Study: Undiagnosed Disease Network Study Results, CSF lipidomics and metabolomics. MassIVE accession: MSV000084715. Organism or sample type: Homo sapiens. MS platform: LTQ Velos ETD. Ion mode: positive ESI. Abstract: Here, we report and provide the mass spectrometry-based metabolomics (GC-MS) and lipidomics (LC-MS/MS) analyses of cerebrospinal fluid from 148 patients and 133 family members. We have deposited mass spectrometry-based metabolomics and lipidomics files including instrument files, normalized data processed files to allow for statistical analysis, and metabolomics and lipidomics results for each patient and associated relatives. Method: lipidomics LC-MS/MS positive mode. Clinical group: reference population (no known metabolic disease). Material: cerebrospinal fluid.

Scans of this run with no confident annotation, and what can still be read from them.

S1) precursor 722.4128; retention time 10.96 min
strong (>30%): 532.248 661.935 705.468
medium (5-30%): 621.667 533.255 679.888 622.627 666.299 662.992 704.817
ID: Tentative composition C42H57N3NaO6+. A better scan would help confirm this.

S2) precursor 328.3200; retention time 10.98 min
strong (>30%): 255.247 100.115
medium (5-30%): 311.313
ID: Tentative composition C20H42NO2+. Much of the strong signal is not assigned to this ion.

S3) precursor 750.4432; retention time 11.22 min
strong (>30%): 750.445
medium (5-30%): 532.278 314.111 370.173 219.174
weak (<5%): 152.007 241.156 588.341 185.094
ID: C44H61N3NaO6+; most likely C44H61N3O6 as [M+Na]+. No structure assigned. Estimated probability 0.86.
Peaks: 152.007: C3H3N3NaO3+; 185.094: C11H14NaO+; 219.174: C15H23O+; 241.156: C15H22NaO+; 314.111: C14H17N3NaO4+; 370.173: C18H25N3NaO4+; 532.278: C29H39N3NaO5+; 750.445: C44H61N3NaO6+ (precursor)
Candidates for C44H61N3O6 [M+Na]+, with the chance of each: 0.24 CC(C)(C)c1cc(Cn2c(=O)n(Cc3cc(C(C)(C)C)c(O)c(C(C)(C)C)c3)c(=O)n(Cc3cc(C(C)(C)C)c(O)c(C(C)(C)C)c3)c2=O)ccc1O; 0.03 CCCCc1cc(O)ccc1Cn1c(=O)n(Cc2cc(CCCC)c(O)c(CCCC)c2)c(=O)n(Cc2cc(CCCC)c(O)c(CCCC)c2)c1=O; 0.73 not listed
